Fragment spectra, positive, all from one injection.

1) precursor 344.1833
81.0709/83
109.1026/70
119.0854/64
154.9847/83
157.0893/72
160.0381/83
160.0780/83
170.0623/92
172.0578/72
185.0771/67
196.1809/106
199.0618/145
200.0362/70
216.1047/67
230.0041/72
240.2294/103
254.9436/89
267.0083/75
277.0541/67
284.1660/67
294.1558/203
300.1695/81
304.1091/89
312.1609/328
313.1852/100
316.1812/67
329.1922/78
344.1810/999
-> Small ions: 119.0854 C9H11+. RT 3.2 min.

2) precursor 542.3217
84.0468/84
119.0885/76
144.0145/117
184.0720/999 <C5H15NO4P+>
258.0426/86
281.0094/84
301.9248/74
301.9762/76
358.3022/68
366.9817/74
413.2336/68
434.0869/101
441.0663/79
442.4986/223
443.2031/66
451.4880/71
465.0346/81
470.0557/68
473.3057/96
498.4911/117
503.2397/71
507.4990/127
523.6779/91
524.3286/79
532.7851/89
534.2098/99
540.2701/79
542.3212/667 <precursor>
-> A weak lead: LPC 20:5, C28H48NO7P, [M+H]+. This scan alone may not settle the call. RT 3.7 min.

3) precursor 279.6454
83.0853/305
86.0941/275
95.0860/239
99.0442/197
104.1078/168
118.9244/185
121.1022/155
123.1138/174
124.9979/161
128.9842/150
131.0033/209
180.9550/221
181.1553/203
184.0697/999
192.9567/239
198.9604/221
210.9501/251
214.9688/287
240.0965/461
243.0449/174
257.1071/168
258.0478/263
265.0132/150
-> No confident match or formula. RT 4.2 min.

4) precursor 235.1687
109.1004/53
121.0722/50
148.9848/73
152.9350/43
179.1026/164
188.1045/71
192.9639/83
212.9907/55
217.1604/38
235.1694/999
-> Ion formula probably C15H23O2+. RT 4.5 min.

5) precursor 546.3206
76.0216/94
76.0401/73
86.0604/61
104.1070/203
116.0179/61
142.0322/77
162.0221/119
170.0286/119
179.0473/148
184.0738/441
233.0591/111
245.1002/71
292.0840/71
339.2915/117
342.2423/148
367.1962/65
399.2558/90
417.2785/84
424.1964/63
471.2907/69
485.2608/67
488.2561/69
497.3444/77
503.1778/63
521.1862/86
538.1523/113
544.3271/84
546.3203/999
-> Losses from the precursor: C5H7NO3 to 417.2785. Small ions: 104.1070 C5H14NO+, 86.0604 C4H8NO+. RT 4.6 min.

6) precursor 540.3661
88.0361/35
98.9830/33 <H4O4P+>
104.1064/255 <C5H14NO+>
106.0481/33
125.0017/59
139.1491/41
154.9426/46
155.0116/82
184.0725/504 <C5H15NO4P+>
185.0749/99
256.0736/38
258.1158/41
321.1765/39
339.2897/34 <C21H39O3+>
357.2967/48 <C21H41O4+>
407.6745/33
437.2722/79
444.1991/41
496.3347/72
507.5007/59
509.9972/35
522.3470/40
523.3439/36
528.7590/41
537.3248/35
537.8271/100
538.3286/41
540.3628/999 <precursor>
-> Ion formula probably C26H55NO8P+. Class: Glycerophospholipids. RT 4.6 min.

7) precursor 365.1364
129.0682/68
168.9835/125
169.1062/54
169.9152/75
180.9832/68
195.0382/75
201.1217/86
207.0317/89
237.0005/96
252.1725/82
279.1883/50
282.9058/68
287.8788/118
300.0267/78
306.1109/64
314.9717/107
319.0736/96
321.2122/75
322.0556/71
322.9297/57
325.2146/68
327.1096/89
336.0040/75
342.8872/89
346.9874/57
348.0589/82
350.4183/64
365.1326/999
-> Ion formula probably C20H22NaO5+. Another ion of the same compound would help confirm this. RT 4.8 min.

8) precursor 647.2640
168.1205/67
184.9057/70
188.0857/75
206.1017/80
226.9465/67
237.0277/70
243.0205/96
332.2625/70
335.0757/169 <C16H15O8+>
335.1240/999 <C19H20NaO4+>
336.1235/215
342.3178/73
401.8985/67
403.6946/109
420.4852/67
463.2222/70 <C30H32NaO3+>
472.7341/75
494.9582/65
533.3782/73
571.9344/75
573.9666/83
591.0296/99
592.2582/73
601.2639/65
626.3534/65
634.0790/78
644.3763/158
645.3651/67
-> Tentatively Benzyl butyl phthalate, CCCCOC(=O)c1ccccc1C(=O)OCc1ccccc1 or a related isomer (C19H20O4, [2M+Na]+). Another ion of the same compound would help confirm this. RT 5.0 min.

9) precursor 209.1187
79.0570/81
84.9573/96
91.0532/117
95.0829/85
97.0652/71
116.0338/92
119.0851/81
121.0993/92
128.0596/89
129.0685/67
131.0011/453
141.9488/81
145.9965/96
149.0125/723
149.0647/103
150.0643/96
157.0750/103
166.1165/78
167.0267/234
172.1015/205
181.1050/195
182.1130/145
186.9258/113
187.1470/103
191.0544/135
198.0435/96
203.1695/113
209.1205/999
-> Small ions: 119.0851 C9H11+, 97.0652 C6H9O+. RT 6.2 min.

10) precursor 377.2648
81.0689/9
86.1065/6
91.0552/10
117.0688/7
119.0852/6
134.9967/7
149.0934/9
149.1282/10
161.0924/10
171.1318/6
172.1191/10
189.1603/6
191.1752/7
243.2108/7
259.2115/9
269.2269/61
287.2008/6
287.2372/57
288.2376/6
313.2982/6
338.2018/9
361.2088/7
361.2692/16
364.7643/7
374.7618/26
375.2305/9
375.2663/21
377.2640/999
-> Ion formula probably C21H38NaO4+. Another ion of the same compound would help confirm this. RT 6.2 min.

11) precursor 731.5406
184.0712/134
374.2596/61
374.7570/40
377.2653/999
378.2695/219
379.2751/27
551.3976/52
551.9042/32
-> Ion formula probably C42H76NaO8+. This scan alone may not settle the call. RT 6.2 min.

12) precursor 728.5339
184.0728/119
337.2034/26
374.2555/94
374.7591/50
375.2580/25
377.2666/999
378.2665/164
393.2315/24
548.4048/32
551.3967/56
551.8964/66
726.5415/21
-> Ranked ion formulas (unconfirmed): C37H80NO8P2+, score 0.42. RT 6.3 min.

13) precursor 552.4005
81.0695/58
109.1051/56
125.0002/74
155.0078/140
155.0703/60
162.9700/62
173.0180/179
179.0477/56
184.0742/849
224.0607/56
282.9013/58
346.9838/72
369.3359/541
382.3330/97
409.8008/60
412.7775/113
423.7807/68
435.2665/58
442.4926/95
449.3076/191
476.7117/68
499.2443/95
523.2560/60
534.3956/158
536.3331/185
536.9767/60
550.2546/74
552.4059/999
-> Small ions: 155.0703 C8H11O3+, 81.0695 C6H9+. RT 6.6 min.

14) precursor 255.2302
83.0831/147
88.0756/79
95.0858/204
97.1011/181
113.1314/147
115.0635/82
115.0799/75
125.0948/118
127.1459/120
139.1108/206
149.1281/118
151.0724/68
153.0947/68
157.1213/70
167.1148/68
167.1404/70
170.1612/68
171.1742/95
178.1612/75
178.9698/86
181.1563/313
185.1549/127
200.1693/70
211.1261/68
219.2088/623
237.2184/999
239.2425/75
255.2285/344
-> Ion formula C16H31O2+; adduct and structure open. This scan alone may not settle the call. RT 6.7 min.

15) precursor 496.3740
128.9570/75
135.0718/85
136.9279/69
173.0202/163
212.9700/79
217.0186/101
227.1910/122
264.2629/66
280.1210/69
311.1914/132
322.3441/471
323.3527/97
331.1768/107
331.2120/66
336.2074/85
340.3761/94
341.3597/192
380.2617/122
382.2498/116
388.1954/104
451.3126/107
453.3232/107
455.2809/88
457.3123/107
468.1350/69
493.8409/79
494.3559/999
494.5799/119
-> Ranked ion formulas (unconfirmed): C25H55NO6P+, score 0.16. RT 6.8 min.

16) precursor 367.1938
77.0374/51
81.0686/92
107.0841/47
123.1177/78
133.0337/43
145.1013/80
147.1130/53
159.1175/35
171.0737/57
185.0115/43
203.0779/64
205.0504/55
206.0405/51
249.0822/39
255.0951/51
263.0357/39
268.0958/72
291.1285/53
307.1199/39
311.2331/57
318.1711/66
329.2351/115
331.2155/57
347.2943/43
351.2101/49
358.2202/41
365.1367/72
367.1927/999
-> Losses from the precursor: HCl to 331.2155. Small ions: 145.1013 C11H13+. RT 6.9 min.

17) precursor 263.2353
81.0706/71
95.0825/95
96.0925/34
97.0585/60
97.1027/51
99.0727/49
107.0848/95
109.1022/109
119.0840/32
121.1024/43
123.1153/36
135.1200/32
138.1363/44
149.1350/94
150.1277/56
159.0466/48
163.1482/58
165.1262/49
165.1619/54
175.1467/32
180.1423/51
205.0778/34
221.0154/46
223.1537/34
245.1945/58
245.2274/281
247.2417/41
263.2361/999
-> Ion formula probably C18H31O+. May be an in-source fragment. RT 7.1 min.

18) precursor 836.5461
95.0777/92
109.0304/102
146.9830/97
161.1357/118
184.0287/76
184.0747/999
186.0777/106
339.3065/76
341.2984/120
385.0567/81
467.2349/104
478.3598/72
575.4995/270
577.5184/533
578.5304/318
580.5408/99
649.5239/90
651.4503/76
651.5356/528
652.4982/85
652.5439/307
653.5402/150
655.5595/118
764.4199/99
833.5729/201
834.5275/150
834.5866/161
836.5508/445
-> Ion formula C46H79NO10P+; adduct and structure open. This scan alone may not settle the call. RT 7.5 min.

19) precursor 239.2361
81.0699/717 <C6H9+>
83.0854/578 <C6H11+>
85.0998/999 <C6H13+>
86.1034/100
95.0849/986 <C7H11+>
97.0996/309
99.1164/362 <C7H15+>
100.9471/50
109.0993/909
113.1320/183 <C8H17+>
123.0713/50
123.1177/352
125.1294/80
137.1323/100 <C10H17+>
138.1338/76
151.1421/156
159.0335/93
194.1134/120
195.0674/96
211.2376/73
222.2284/93
223.1093/60
233.9423/66
239.2351/544 <precursor>
-> Tentatively Palmitic acid, CCCCCCCCCCCCCCCC(=O)O or a related isomer (C16H32O2, [M+H-H2O]+). Class: Fatty Acyls. This scan alone may not settle the call. RT 7.7 min.
Chance of each structure for C16H32O2 [M+H-H2O]+: Palmitic acid, CCCCCCCCCCCCCCCC(=O)O: 0.59 | something else: 0.41

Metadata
Sample origin: Mus musculus
Mass spectrometer: maXis
Study: CalTech murine model autism study
Accession: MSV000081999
